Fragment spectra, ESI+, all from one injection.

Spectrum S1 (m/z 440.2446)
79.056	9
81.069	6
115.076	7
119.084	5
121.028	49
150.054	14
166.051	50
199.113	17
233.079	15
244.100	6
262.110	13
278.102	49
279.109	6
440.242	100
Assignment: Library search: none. Ranked ion formulas (unconfirmed): C23H38NO5S+ (83% of fragment height). Low-mass fragments fit 79.056 C6H7+. tR 7.6 min.

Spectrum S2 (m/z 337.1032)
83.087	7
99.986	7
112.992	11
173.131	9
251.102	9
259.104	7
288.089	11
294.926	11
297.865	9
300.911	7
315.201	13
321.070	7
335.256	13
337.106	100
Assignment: Ion formula probably C18H18NaO5+. Another ion of the same compound would help confirm this. tR 7.6 min.

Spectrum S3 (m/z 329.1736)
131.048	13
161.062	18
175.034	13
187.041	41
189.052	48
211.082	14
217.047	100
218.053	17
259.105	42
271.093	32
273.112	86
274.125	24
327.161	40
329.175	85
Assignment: Likely formula C20H24O4 ([M+H]+, ion C20H25O4+). Some main peaks are unassigned, so the spectrum may be mixed. tR 7.6 min.

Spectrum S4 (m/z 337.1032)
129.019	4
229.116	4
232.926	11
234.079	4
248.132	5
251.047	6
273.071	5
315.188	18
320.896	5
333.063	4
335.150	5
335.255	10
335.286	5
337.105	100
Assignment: Ion formula probably C18H18NaO5+. Another ion of the same compound would help confirm this. tR 7.6 min.

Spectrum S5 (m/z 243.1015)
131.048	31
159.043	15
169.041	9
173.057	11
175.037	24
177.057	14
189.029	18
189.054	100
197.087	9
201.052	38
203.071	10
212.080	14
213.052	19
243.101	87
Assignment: Composition C15H15O3+; not identified further. Likely class: Coumarins and derivatives. (p = 0.99). tR 7.7 min.
Candidates for C15H16O4 [M+H-H2O]+, with the chance of each: Auraptenol, C=C(C)C(O)Cc1c(OC)ccc2ccc(=O)oc12 (0.21); Micromarin F, COc1ccc2ccc(=O)oc2c1CC=C(C)CO (0.03); none of these (0.76)
Annotated peaks: 131.048 = C9H7O+; 159.043 = C10H7O2+ (C5H8O lost); 189.054 = C11H9O3+ (C4H6 lost); 203.071 = C12H11O3+ (C3H4 lost); 243.101 = C15H15O3+ (precursor)

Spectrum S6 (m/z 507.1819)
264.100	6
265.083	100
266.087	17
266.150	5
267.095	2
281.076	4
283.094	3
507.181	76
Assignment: Ion formula probably C30H28NaO6+. (p = 0.64). tR 7.7 min.
Annotated peaks: 265.083 = C15H14NaO3+; 507.181 = C30H28NaO6+ (precursor)

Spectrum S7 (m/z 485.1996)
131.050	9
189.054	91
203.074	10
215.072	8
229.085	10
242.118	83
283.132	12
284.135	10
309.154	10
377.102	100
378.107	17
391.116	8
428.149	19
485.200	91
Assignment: Likely formula C30H28O6 ([M+H]+, ion C30H29O6+). A better scan would help confirm this. (p = 0.83). tR 7.7 min.
Annotated peaks: 131.050 = C9H7O+; 189.054 = C11H9O3+; 215.072 = C13H11O3+; 229.085 = C14H13O3+; 283.132 = C18H19O3+; 377.102 = C22H17O6+; 391.116 = C23H19O6+ (C7H10 lost); 485.200 = C30H29O6+ (precursor)

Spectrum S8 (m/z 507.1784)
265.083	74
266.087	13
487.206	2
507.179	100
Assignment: Ion formula probably C30H28NaO6+. (p = 0.64). tR 7.7 min.
Annotated peaks: 265.083 = C15H14NaO3+; 507.179 = C30H28NaO6+ (precursor)

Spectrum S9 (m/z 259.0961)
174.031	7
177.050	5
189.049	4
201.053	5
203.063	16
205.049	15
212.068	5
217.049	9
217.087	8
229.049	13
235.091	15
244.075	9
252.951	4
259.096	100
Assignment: Composition C15H15O4+; not identified further. Possibly formed in the source. tR 7.7 min.

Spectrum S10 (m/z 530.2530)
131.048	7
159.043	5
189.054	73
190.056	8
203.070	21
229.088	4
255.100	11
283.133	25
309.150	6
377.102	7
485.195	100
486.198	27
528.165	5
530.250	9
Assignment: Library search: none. Ranked ion formulas (unconfirmed): C25H41NO9P+ (92% of fragment height). Mass differences fit C2H7N to 485.195. tR 7.8 min.

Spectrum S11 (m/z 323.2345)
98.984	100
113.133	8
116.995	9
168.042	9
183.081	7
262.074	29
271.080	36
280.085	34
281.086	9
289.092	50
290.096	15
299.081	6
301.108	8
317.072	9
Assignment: Tentatively Bis(2-ethylhexyl) phosphate, CCCCC(CC)COP(=O)(O)OCC(CC)CCCC (C16H35O4P, [M+H]+). Some main peaks are unassigned, so the spectrum may be mixed. tR 7.9 min.

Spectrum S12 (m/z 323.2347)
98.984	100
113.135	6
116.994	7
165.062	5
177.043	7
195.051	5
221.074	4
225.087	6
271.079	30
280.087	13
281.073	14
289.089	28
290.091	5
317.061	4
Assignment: Likely formula C16H35O4P ([M+H]+, ion C16H36O4P+). Likely class: Organic phosphoric acids and derivatives. (p = 0.73). tR 7.9 min.
Candidates for C16H35O4P [M+H]+, with the chance of each: Bis(2-ethylhexyl) phosphate, CCCCC(CC)COP(=O)(O)OCC(CC)CCCC (0.25); none of these (0.75)
Annotated peaks: 98.984 = H4O4P+

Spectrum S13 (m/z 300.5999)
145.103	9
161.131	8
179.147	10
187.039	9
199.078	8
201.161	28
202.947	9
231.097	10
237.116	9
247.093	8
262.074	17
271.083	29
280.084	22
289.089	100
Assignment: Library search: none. Formula: undetermined. tR 7.9 min.

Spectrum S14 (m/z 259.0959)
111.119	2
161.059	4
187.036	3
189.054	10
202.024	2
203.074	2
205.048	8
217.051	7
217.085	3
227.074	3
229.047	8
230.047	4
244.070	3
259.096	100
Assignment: Likely formula C15H14O4 ([M+H]+, ion C15H15O4+). (p = 0.85). tR 7.9 min.
Candidates for C15H14O4 [M+H]+, with the chance of each: Ptaeroxylin, CC1=CCc2c(cc3oc(C)cc(=O)c3c2O)OC1 (0.21); none of these (0.79)
Annotated peaks: 161.059 = C10H9O2+ (C5H6O2 lost); 189.054 = C11H9O3+ (C4H6O lost); 205.048 = C11H9O4+ (C4H6 lost); 217.051 = C12H9O4+ (C3H6 lost); 217.085 = C13H13O3+ (C2H2O lost); 229.047 = C13H9O4+ (C2H6 lost); 259.096 = C15H15O4+ (precursor)

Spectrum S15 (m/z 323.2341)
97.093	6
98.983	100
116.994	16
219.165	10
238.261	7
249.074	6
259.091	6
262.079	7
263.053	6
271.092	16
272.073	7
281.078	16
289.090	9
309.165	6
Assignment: Ion formula probably C16H36O4P+. (p = 0.87). tR 7.9 min.
Candidates for C16H35O4P [M+H]+, with the chance of each: Bis(2-ethylhexyl) phosphate, CCCCC(CC)COP(=O)(O)OCC(CC)CCCC (0.25); none of these (0.75)
Annotated peaks: 98.983 = H4O4P+

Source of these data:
Sample origin: Citrus sinensis
Acquired on: maXis 4G
Preparation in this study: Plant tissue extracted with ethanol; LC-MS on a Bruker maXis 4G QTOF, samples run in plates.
Sample: hlb disease rating: 1.5; health: Survivor; material: Roots; genotype: rootstock: Sour Orange; strain: Parson Brown
Study: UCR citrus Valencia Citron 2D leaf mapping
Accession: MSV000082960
